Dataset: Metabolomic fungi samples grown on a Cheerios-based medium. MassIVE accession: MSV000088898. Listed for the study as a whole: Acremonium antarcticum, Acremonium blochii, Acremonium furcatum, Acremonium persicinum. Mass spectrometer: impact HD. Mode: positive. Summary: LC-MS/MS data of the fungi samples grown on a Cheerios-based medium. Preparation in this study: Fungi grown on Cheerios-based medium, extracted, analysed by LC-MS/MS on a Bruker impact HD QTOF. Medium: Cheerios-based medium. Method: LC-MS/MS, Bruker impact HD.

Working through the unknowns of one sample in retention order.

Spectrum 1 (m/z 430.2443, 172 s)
81.070|54 C6H9+;84.080|43 C5H10N+ tetrahydropyridinium (piperidine type);87.043|11;99.044|77 C5H7O2+;100.050|11;101.023|15;102.089|89;109.101|11;115.039|146 C5H7O3+;123.041|12;123.116|208 C9H15+;124.116|16;127.062|14;129.056|17;144.060|11;145.053|11;159.065|380 C7H11O4+;160.070|24;173.078|59;176.093|42;185.081|13;190.093|13;197.079|17;206.044|14;216.123|1000 C10H18NO4+;217.126|163;230.138|159 C11H20NO4+;231.143|26;232.096|15;236.020|13;242.140|69;243.140|16;259.028|11;267.114|16;392.151|15;430.244|90 C21H36NO8+ precursor
Which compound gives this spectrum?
[M+H]+ of C21H35NO8, probably COC(=O)CCC(=O)OCCN1C(C)(C)CC(OC(=O)CCC(=O)OC)CC1(C)C. Class: Carboxylic acids and derivatives. (p = 0.77).
Ranked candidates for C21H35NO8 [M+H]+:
COC(=O)CCC(=O)OCCN1C(C)(C)CC(OC(=O)CCC(=O)OC)CC1(C)C (0.77)
none of these (0.23)

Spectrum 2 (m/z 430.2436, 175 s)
81.070|39;84.083|16;95.087|11;99.044|66 C5H7O2+;101.022|18;102.092|66 C5H12NO+;115.038|105 C5H7O3+;121.101|19;123.040|18;123.083|15;123.117|151 C9H15+;124.120|21;128.107|11;137.096|14;143.095|26;149.097|12;151.076|14;156.063|14;159.065|301 C7H11O4+;160.068|29;173.076|11;176.091|36;179.110|11;202.107|51 C9H16NO4+;205.062|12;206.072|12;216.123|1000 C10H18NO4+;217.126|133;223.095|17;230.139|108;231.143|14;242.138|62 C12H20NO4+;252.032|12;298.207|17;331.147|13;430.244|121 C21H36NO8+ precursor
Identity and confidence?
[M+H]+ of C21H35NO8, probably COC(=O)CCC(=O)OCCN1C(C)(C)CC(OC(=O)CCC(=O)OC)CC1(C)C. Class: Carboxylic acids and derivatives. (p = 0.77).
Ranked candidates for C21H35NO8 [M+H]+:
COC(=O)CCC(=O)OCCN1C(C)(C)CC(OC(=O)CCC(=O)OC)CC1(C)C (0.77)
none of these (0.23)

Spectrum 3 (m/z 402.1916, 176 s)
79.054|261 C6H7+;81.069|221 C6H9+;91.053|292 C7H7+;93.070|374 C7H9+;95.086|533 C7H11+;97.064|175 C6H9O+;105.069|134;107.084|191 C8H11+;109.064|182 C7H9O+;111.080|157 C7H11O+;115.962|120;117.069|186 C9H9+;121.065|1000 C8H9O+;123.079|348;124.038|240 C6H6NO2+;131.084|205;133.064|243 C9H9O+;133.099|166;135.080|481 C9H11O+;137.057|118;139.074|181 C8H11O2+;145.062|111;147.081|122 C10H11O+;149.059|133 C9H9O2+;151.075|222 C9H11O2+;155.084|126;159.079|122;159.116|111 C12H15+;163.073|111;167.071|117;173.092|127;200.107|350 C13H14NO+;215.145|158;225.127|170 C16H17O+;400.211|119;402.192|628 C22H28NO6+ precursor
Annotation?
Best ion formula, uncertain: C22H28NO6+. (p = 0.69).
Ranked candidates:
Tirandalydigin, CC(C=CC(O)=C1C(=O)CNC1=O)=CC(C)C1OC2(C)OC(C=CC23CO3)C1C as [M+H]+ (0.44)
tirandamycin D, CC(C=CC(O)=C1C(=O)CNC1=O)=CC(C)C1OC2(C)OC(C(=O)C=C2C)C1C as [M+H]+ (0.07)
CC(C=CC(O)=C1C(=O)CNC1=O)=CC(C)C1OC2(C)OC(C1C)C(O)C1OC12C as [M+H-H2O]+ (0.05)
none of these (0.44)
